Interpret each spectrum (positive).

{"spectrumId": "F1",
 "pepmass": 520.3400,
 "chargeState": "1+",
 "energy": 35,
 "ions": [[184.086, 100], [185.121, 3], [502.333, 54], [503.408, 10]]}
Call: Tentatively the lipid LPC 18:2 (C26H50NO7P, [M+H]+). This scan alone may not settle the call. RT 2713 s.
Fragment ions: m/z 502.333 C26H49NO6P+

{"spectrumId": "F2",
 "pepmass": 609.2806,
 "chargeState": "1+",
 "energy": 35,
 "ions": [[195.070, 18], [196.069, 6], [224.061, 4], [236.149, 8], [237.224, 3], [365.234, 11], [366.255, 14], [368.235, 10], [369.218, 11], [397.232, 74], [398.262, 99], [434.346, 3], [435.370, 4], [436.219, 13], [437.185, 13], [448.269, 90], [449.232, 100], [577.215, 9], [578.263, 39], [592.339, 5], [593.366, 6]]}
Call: Tentatively Reserpine, COC(=O)C1C2CC3c4[nH]c5cc(OC)ccc5c4CCN3CC2CC(OC(=O)c2cc(OC)c(OC)c(OC)c2)C1OC (C33H40N2O9, [M+H]+). This scan alone may not settle the call. RT 2796 s.
Ranked candidates for C33H40N2O9 [M+H]+: 0.53 Reserpine, COC(=O)C1C2CC3c4[nH]c5cc(OC)ccc5c4CCN3CC2CC(OC(=O)c2cc(OC)c(OC)c(OC)c2)C1OC; 0.22 Methoserpidine, COC(=O)C1C2CC3c4[nH]c5ccc(OC)cc5c4CCN3CC2CC(OC(=O)c2cc(OC)c(OC)c(OC)c2)C1OC; 0.25 other
Fragment ions: m/z 236.149 C10H22NO5+; m/z 365.234 C21H33O5+; m/z 397.232 C20H33N2O6+

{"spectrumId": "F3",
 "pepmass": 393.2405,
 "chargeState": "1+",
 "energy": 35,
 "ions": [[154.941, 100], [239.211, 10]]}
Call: Tentative composition C19H38O6P+. This scan alone may not settle the call. Much of the strong signal is not assigned to this ion. RT 2807 s.

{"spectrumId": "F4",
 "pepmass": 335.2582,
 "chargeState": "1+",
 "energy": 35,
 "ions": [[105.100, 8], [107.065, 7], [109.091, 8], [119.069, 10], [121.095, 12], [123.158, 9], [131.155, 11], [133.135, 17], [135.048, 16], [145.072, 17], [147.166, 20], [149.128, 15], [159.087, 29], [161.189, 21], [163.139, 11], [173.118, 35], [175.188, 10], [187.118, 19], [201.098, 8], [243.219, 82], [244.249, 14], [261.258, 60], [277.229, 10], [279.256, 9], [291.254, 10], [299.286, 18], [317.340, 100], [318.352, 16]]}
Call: Tentative composition C21H35O3+. This scan alone may not settle the call. Much of the strong signal is not assigned to this ion. RT 2830 s.

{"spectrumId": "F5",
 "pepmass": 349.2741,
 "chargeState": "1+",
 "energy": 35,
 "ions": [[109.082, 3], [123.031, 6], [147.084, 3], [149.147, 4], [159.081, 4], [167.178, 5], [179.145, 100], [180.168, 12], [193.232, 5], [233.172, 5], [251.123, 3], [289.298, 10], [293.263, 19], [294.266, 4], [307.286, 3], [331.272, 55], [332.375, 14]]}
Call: Tentative composition C22H37O3+. This scan alone may not settle the call. RT 2860 s.
Fragment ions: m/z 159.081 C11H11O+; m/z 167.178 C12H23+; m/z 179.145 C12H19O+

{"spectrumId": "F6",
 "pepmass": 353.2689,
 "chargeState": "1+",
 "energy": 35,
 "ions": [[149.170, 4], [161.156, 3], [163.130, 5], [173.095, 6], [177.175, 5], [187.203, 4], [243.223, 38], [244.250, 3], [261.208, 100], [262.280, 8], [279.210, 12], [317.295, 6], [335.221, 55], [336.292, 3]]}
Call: Tentative composition C21H37O4+. This ion alone may not settle the call. RT 2865 s.

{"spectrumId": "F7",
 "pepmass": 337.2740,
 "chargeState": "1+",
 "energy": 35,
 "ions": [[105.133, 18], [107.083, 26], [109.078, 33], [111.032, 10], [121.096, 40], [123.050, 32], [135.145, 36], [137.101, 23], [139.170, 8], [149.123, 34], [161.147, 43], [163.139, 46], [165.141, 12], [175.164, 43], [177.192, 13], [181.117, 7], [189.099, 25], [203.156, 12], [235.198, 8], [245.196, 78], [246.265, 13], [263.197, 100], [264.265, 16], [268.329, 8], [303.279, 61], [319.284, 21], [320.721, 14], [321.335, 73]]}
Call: Tentative composition C21H37O3+. This scan alone may not settle the call. Much of the strong signal is not assigned to this ion. RT 3012 s.

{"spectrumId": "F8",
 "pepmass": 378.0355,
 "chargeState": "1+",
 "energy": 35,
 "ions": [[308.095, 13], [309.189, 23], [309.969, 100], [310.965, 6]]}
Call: Likely inorganic or metal-containing ion. This scan alone may not settle the call. RT 3136 s.

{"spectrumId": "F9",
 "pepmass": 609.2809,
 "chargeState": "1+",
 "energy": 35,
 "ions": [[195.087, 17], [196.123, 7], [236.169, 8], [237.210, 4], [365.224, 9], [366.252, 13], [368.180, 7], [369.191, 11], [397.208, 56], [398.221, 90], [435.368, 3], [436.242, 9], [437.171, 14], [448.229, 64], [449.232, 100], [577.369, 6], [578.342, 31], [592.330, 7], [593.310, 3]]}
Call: Tentatively Reserpine, COC(=O)C1C2CC3c4[nH]c5cc(OC)ccc5c4CCN3CC2CC(OC(=O)c2cc(OC)c(OC)c(OC)c2)C1OC (C33H40N2O9, [M+H]+). This scan alone may not settle the call. RT 3216 s.
Ranked candidates for C33H40N2O9 [M+H]+: 0.52 Reserpine, COC(=O)C1C2CC3c4[nH]c5cc(OC)ccc5c4CCN3CC2CC(OC(=O)c2cc(OC)c(OC)c(OC)c2)C1OC; 0.08 Methoserpidine, COC(=O)C1C2CC3c4[nH]c5ccc(OC)cc5c4CCN3CC2CC(OC(=O)c2cc(OC)c(OC)c(OC)c2)C1OC; 0.40 other
Fragment ions: m/z 195.087 C7H15O6+; m/z 369.191 C19H29O7+; m/z 437.171 C24H25N2O6+

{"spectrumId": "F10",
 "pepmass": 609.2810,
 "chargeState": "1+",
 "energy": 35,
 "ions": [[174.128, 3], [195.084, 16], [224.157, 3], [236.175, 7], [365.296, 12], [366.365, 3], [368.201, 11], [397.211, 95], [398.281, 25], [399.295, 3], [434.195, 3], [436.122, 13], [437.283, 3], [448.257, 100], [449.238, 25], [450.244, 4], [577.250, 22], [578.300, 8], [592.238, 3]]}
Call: [M+H]+ of C33H40N2O9; a weak lead is Reserpine, COC(=O)C1C2CC3c4[nH]c5cc(OC)ccc5c4CCN3CC2CC(OC(=O)c2cc(OC)c(OC)c(OC)c2)C1OC or something close to it. RT 3346 s.
Ranked candidates for C33H40N2O9 [M+H]+: 0.32 Reserpine, COC(=O)C1C2CC3c4[nH]c5cc(OC)ccc5c4CCN3CC2CC(OC(=O)c2cc(OC)c(OC)c(OC)c2)C1OC; 0.08 Methoserpidine, COC(=O)C1C2CC3c4[nH]c5ccc(OC)cc5c4CCN3CC2CC(OC(=O)c2cc(OC)c(OC)c(OC)c2)C1OC; 0.60 other
Fragment ions: m/z 365.296 C25H37N2+; m/z 368.201 C26H26NO+; m/z 397.211 C23H29N2O4+; m/z 577.250 C32H37N2O8+

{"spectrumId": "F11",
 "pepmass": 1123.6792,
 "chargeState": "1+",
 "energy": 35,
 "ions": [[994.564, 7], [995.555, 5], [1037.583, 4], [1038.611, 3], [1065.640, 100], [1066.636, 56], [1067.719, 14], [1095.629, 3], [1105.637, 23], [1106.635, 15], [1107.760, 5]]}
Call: Tentative composition C60H92N8NaO11+. RT 3414 s.

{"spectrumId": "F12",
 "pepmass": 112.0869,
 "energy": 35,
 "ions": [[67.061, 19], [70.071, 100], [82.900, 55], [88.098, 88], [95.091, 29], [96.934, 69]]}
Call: Tentative composition C5H10N3+. RT 3417 s.

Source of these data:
Listed for the study as a whole: Jatropha curcas, blank sample
Instrument: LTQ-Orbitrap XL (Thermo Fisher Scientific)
Sample: isolate: KDRI2022_SE15_JC0002; organism: Jatropha curcas; tissue: fruit; dev stage: stage 2
Dataset: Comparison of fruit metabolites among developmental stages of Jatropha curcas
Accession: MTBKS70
